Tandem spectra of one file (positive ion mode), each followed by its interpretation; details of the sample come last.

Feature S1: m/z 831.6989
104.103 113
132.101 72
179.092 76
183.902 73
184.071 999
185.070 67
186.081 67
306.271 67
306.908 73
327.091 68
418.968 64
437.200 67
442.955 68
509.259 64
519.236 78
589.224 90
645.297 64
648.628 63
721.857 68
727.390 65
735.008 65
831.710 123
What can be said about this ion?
Tentative composition C47H96N2O7P+. This scan alone may not settle the call. It comes off at 426 s.

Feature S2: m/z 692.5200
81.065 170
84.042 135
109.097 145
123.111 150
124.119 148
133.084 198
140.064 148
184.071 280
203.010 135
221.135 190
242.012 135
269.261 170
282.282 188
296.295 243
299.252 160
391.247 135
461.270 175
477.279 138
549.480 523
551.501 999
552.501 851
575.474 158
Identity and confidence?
The ion is C37H75NO8P+. It comes off at 439 s.

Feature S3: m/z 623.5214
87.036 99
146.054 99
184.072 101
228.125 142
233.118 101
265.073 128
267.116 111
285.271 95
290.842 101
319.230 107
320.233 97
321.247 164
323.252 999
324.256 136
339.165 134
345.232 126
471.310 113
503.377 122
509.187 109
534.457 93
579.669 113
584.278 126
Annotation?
The ion is C36H72NaO6+. This scan alone may not settle the call. It comes off at 458 s.

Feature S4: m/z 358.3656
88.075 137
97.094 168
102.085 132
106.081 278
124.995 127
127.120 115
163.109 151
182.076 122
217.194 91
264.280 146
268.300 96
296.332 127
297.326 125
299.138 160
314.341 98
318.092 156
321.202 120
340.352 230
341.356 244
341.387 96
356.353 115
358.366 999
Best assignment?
Tentative composition C22H48NO2+. This scan alone may not settle the call. Some main peaks are unassigned, so the spectrum may be mixed. It comes off at 459 s.

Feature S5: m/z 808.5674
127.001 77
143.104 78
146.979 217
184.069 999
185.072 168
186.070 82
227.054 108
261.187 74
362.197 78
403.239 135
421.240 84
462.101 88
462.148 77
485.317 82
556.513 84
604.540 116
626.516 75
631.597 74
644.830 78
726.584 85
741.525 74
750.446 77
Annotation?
Tentative composition C42H83NO11P+. Some main peaks are unassigned, so the spectrum may be mixed. It comes off at 472 s.

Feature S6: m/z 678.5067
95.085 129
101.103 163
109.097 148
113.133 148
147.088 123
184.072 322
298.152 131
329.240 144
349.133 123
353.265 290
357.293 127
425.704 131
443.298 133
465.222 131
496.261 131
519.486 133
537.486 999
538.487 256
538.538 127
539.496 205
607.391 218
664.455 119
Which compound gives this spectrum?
Tentative composition C36H73NO8P+. Class: Glycerophospholipids. It comes off at 504 s.
Peak assignments: m/z 537.486 C34H65O4+ | m/z 519.486 C31H68O3P+ | m/z 353.265 C21H37O4+ | m/z 113.133 C8H17+ | m/z 95.085 C7H11+

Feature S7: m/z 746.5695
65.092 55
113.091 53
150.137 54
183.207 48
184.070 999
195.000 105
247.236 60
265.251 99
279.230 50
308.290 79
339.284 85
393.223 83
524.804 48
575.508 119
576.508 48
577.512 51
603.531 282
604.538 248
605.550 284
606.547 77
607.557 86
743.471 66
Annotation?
The ion is C41H81NO8P+. It comes off at 504 s.

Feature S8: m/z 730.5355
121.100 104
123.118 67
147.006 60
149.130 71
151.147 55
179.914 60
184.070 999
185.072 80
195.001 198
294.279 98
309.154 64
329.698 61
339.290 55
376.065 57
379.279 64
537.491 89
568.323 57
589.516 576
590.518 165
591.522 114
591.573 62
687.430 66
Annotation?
The ion is C40H77NO8P+. It comes off at 512 s.

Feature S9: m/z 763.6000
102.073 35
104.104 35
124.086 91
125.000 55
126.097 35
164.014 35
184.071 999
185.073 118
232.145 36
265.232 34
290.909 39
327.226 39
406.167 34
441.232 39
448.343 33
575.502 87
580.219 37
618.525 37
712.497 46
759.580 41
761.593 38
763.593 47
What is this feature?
Tentative composition C41H84N2O8P+. It comes off at 521 s.

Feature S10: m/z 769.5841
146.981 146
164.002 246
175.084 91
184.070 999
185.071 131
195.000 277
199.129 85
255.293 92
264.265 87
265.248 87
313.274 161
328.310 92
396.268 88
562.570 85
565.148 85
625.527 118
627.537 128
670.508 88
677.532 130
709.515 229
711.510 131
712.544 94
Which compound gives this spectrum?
Tentative composition C43H82N2O7P+. It comes off at 549 s.

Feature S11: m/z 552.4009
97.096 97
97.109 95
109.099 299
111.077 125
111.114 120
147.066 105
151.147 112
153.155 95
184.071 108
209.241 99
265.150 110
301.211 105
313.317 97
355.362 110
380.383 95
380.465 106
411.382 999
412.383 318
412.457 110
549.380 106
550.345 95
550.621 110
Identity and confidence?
Tentative composition C28H59NO7P+. It comes off at 551 s.

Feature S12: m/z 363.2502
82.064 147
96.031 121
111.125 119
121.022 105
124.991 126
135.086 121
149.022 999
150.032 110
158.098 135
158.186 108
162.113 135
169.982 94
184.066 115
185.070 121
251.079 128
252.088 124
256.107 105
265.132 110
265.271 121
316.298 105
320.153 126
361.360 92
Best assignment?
The ion is C22H35O4+. This scan alone may not settle the call. Some main peaks are unassigned, so the spectrum may be mixed. It comes off at 555 s.

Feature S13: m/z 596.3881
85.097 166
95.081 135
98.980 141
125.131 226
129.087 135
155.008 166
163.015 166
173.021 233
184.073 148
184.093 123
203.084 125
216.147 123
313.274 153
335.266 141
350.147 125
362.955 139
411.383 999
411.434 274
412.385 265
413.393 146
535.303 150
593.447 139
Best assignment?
Tentative composition C29H59NO9P+. This scan alone may not settle the call. It comes off at 562 s.

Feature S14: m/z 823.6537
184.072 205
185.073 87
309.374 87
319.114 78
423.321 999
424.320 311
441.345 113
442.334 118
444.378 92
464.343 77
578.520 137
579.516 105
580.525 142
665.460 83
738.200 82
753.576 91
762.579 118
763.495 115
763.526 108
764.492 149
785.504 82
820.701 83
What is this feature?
Tentative composition C54H88NaO4+. This scan alone may not settle the call. It comes off at 576 s.
Peak assignments: m/z 753.576 C49H78NaO4+ | m/z 579.516 C40H67O2+

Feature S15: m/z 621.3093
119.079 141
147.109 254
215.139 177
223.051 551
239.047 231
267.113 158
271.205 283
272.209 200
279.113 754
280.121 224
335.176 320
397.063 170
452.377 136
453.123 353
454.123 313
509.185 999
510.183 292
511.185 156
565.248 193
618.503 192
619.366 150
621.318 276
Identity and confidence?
C33H51O7P2+; most likely C33H50O7P2 as [M+H]+. No structure assigned. This scan alone may not settle the call. It comes off at 585 s.
Candidates for C33H50O7P2 [M+H]+, with the chance of each: CC(C)(C)c1ccc(OP2OCC3(CO2)COP(=O)(Oc2ccc(C(C)(C)C)cc2C(C)(C)C)OC3)c(C(C)(C)C)c1 0.40 | other 0.60
Peak assignments: m/z 565.248 C29H43O7P2+ | m/z 509.185 C25H35O7P2+ | m/z 453.123 C21H27O7P2+ | m/z 271.205 C19H27O+ | m/z 267.113 C14H20O3P+

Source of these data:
Organism listed for the study: Homo sapiens
Instrument: maXis
Preparation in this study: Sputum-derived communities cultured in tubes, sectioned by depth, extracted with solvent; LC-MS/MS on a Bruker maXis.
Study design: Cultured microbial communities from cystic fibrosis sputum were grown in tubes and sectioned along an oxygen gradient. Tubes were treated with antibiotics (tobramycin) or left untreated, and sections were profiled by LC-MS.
Run details: material: sputum culture section; treatment: untreated
Study: 3D WinCF Tubes
Keywords: cystic fibrosis
